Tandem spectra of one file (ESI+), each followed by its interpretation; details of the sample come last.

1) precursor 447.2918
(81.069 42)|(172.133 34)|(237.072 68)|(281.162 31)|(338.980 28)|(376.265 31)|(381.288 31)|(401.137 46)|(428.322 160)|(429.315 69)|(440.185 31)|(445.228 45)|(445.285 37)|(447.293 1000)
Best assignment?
Fragments with one fitting formula: 172.133 C9H18NO2+, 81.069 C6H9+. No formula scored well. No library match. Retention 4.0 min.

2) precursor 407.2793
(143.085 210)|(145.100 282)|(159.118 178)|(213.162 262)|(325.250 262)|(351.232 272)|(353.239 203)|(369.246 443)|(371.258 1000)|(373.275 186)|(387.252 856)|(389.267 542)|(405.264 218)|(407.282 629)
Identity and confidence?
Losses from the precursor: H2O to 389.267. Fragments with one fitting formula: 145.100 C11H13+, 143.085 C11H11+. No formula scored well. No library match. Retention 4.0 min.

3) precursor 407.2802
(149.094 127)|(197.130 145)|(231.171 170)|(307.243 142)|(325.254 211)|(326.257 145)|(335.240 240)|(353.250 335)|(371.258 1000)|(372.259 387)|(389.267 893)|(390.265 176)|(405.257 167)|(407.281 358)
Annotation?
The ion is C24H39O5+. A better scan would help confirm this. Retention 4.1 min.

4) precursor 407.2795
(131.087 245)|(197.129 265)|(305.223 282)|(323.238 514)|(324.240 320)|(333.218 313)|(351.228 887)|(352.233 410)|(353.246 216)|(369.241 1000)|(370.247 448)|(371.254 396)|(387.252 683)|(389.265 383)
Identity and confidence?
The ion is C24H39O5+. Retention 4.1 min.

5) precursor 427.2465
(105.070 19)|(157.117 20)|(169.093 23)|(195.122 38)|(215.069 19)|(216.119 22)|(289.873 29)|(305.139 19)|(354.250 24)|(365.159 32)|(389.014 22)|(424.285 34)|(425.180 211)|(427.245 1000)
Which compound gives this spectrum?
Best ion formula, uncertain: C26H35O5+. A better scan would help confirm this. Retention 4.1 min.

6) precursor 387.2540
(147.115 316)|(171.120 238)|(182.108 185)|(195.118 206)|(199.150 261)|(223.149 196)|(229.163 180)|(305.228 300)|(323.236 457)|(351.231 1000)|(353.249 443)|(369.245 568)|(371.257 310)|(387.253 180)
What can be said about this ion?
Ion C24H35O4+, likely [M+H]+ of C24H34O4; structure open. Retention 4.1 min.

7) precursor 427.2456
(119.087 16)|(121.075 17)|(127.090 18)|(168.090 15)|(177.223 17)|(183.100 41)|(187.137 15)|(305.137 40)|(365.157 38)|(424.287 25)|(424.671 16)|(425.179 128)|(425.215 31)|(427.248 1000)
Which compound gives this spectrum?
Best ion formula, uncertain: C26H35O5+. A better scan would help confirm this. Retention 4.1 min.

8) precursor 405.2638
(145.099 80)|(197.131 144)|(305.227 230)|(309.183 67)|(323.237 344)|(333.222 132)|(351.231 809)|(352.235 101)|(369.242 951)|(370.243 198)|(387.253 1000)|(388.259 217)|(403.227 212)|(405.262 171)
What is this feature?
The ion is C24H37O5+. A better scan would help confirm this. Retention 4.1 min.

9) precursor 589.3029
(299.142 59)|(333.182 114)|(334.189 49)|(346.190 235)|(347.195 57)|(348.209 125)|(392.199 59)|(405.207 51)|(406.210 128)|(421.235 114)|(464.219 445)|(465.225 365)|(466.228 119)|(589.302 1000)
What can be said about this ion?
Ion C33H41N4O6+, likely [M+H]+ of C33H40N4O6; structure open. Likely class: Tetrapyrroles and derivatives. Retention 4.1 min.
Annotated peaks: 589.302 C33H41N4O6+ (precursor); 465.225 C28H33O6+; 464.219 C31H30NO3+; 406.210 C24H28N3O3+; 405.207 C29H27NO+•; 392.199 C28H26NO+; 346.190 C22H24N3O+; 334.189 C21H24N3O+; 299.142 C22H19O+
Possible structures for C33H40N4O6 [M+H]+ (probability): 0.10 CC=C1C(=CC2=NC(=Cc3[nH]c(CC4NC(=O)C(CC)=C4C)c(C)c3CCC(=O)O)C(CCC(=O)O)=C2C)NC(=O)C1C (in silico); 0.90 none of these

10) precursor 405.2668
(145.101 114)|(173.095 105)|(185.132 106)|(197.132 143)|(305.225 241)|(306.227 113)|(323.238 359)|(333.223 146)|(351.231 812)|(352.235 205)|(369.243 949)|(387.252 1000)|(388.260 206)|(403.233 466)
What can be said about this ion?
Losses from the precursor: 2 H2O to 369.243. Fragments with one fitting formula: 145.101 C11H13+. Formula candidates: C21H41O5S+ 0.39. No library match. Retention 4.1 min.

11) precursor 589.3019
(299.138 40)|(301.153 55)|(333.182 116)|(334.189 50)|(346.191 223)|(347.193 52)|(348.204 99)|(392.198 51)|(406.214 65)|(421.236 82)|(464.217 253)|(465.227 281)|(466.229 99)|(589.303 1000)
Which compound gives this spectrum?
Formula candidates: C33H41N4O6+ 0.16. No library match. Retention 4.1 min.

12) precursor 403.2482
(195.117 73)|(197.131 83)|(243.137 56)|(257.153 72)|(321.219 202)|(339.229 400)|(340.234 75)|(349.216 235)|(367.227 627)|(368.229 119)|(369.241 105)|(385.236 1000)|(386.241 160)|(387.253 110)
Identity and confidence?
[M+H]+ of C24H34O5; probably Dehydrocholic acid, CC(CCC(=O)O)C1CCC2C3C(=O)CC4CC(=O)CCC4(C)C3CC(=O)C12C or a near isomer. Likely class: Steroids and steroid derivatives. Retention 4.2 min.
Annotated peaks: 385.236 C24H33O4+ loss of H2O; 339.229 C23H31O2+ loss of CH2O2 + H2O; 321.219 C23H29O+ loss of CH6O4; 243.137 C16H19O2+; 197.131 C15H17+
Possible structures for C24H34O5 [M+H]+ (probability): 0.29 Dehydrocholic acid, CC(CCC(=O)O)C1CCC2C3C(=O)CC4CC(=O)CCC4(C)C3CC(=O)C12C; 0.11 CC(CCC(=O)O)C1CCC2C3CC(=O)C4CC(=O)CCC4(C)C3CC(=O)C12C; 0.60 none of these

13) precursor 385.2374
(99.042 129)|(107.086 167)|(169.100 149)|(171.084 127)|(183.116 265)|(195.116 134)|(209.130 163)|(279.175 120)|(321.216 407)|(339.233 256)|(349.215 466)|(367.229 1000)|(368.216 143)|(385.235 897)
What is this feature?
The ion is C24H33O4+. Retention 4.2 min.

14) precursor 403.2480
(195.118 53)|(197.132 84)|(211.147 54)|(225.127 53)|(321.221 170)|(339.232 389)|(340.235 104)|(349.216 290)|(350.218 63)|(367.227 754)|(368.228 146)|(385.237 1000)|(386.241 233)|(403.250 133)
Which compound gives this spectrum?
The ion is C24H35O5+. A better scan would help confirm this. Retention 4.2 min.

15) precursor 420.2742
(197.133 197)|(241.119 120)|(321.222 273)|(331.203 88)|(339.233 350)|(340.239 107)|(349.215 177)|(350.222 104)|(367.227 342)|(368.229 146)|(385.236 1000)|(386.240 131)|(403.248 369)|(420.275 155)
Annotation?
The ion is C24H38NO5+. A better scan would help confirm this. Retention 4.2 min.

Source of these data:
Source: Homo sapiens
Mass spectrometer: maXis
Study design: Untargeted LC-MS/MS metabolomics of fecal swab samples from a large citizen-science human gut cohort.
Clinical group: unhealthy (not otherwise specified)
Material: feces
Extract: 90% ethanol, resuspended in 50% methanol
Title: AmericanGut3K dataset
